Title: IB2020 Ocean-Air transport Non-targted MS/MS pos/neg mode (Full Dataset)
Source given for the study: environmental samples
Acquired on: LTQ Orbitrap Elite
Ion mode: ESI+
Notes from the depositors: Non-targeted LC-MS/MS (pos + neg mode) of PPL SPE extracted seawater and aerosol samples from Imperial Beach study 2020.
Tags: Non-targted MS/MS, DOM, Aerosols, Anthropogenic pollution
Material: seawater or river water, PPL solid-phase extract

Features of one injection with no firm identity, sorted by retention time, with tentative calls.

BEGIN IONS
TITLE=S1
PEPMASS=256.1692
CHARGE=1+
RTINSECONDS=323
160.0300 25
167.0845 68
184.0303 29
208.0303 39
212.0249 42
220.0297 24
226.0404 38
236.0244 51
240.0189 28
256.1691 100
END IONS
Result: Best ion formula, uncertain: C17H22NO+.

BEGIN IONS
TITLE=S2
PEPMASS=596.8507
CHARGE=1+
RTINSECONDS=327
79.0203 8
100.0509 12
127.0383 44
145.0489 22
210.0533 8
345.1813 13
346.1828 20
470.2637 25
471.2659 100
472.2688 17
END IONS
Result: Low-mass fragments fit 145.0489 C6H9O4+, 127.0383 C6H7O3+. No confident formula. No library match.

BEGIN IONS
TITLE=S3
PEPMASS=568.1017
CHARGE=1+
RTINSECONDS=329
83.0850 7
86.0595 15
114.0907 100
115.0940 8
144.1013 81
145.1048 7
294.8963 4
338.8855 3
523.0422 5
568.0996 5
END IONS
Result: Low-mass fragments fit 144.1013 C7H14NO2+, 114.0907 C6H12NO+, 86.0595 C4H8NO+, 83.0850 C6H11+. Tentative formulas, best first: C15H27N3O18P+, score 0.08. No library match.

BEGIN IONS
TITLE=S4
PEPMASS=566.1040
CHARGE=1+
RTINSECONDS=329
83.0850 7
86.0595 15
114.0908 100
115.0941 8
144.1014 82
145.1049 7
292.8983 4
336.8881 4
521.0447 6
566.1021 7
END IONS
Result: Low-mass fragments fit 144.1014 C7H14NO2+, 114.0908 C6H12NO+, 86.0595 C4H8NO+, 83.0850 C6H11+. No confident formula. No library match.

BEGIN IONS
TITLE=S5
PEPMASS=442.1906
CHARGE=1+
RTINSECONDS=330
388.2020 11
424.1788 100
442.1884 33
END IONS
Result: Losses from the precursor: H2O to 424.1788. Tentative formulas, best first: C23H34Cl2NO3+, score 0.19. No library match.

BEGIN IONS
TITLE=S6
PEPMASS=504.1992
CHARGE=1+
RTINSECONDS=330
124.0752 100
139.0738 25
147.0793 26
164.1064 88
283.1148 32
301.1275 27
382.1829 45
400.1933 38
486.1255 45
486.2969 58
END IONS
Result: Low-mass fragments fit 164.1064 C10H14NO+, 147.0793 C10H11O+, 124.0752 C7H10NO+. No confident formula. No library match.

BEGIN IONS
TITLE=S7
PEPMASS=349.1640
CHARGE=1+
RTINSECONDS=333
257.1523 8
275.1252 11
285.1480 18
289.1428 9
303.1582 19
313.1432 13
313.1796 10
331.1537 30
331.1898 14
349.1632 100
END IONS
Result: Ion C19H25O6+, likely [M+H]+ of C19H24O6; structure open.
Peaks: m/z 349.1632 C19H25O6+ precursor; m/z 303.1582 C18H23O4+ (loss of CH2O2); m/z 289.1428 C17H21O4+ (loss of C2H4O2); m/z 285.1480 C18H21O3+ (loss of CH2O2 + H2O); m/z 257.1523 C17H21O2+ (loss of C2H4O4)

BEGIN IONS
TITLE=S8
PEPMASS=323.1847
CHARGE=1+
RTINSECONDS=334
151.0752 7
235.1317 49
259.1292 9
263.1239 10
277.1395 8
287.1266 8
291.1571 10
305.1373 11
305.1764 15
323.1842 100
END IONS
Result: Best ion formula, uncertain: C18H27O5+. This scan alone may not settle the call.

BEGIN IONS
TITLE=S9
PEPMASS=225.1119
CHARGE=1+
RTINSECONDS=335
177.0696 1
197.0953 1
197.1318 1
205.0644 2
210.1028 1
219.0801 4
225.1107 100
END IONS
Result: Composition C12H17O4+; not identified further. This scan alone may not settle the call.

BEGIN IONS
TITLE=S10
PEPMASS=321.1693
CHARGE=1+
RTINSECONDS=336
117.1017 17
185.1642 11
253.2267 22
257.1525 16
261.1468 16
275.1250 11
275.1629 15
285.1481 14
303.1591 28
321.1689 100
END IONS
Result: Composition C18H25O5+; not identified further.

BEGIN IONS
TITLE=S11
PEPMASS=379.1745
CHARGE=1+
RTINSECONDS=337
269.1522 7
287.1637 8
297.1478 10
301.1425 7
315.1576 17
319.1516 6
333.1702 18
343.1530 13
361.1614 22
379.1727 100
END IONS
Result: Ion C20H27O7+, likely [M+H]+ of C20H26O7; structure open.
Peaks: m/z 379.1727 C20H27O7+ precursor; m/z 343.1530 C20H23O5+ (loss of 2 H2O); m/z 319.1516 C18H23O5+ (loss of C2H4O2); m/z 315.1576 C19H23O4+ (loss of CH2O2 + H2O); m/z 301.1425 C18H21O4+ (loss of C2H6O3); m/z 297.1478 C19H21O3+ (loss of CH6O4); m/z 287.1637 C18H23O3+ (loss of C2H4O4); m/z 269.1522 C18H21O2+ (loss of C2H6O5)

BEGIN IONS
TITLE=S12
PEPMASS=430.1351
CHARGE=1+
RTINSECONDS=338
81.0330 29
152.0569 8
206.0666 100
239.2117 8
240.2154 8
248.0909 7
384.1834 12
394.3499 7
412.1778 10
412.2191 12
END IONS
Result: Low-mass fragments fit 81.0330 C5H5O+. No confident formula. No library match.

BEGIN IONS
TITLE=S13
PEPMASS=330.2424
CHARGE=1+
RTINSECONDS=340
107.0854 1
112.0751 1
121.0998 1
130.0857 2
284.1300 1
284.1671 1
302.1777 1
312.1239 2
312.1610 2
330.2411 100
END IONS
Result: Best ion formula, uncertain: C21H32NO2+.

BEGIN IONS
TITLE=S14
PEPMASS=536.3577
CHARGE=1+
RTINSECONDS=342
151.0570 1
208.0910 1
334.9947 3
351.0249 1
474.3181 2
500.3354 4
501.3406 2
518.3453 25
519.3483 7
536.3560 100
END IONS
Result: Best ion formula, uncertain: C30H50NO7+.
Peaks: m/z 536.3560 C30H50NO7+ precursor; m/z 518.3453 C30H48NO6+ (loss of H2O); m/z 500.3354 C30H46NO5+ (loss of 2 H2O); m/z 474.3181 C28H44NO5+ (loss of C2H6O2)

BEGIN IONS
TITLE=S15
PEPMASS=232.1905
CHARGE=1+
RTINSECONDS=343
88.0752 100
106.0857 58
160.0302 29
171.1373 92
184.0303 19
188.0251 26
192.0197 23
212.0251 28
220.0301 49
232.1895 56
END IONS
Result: Composition C12H26NO3+; not identified further. This scan alone may not settle the call.
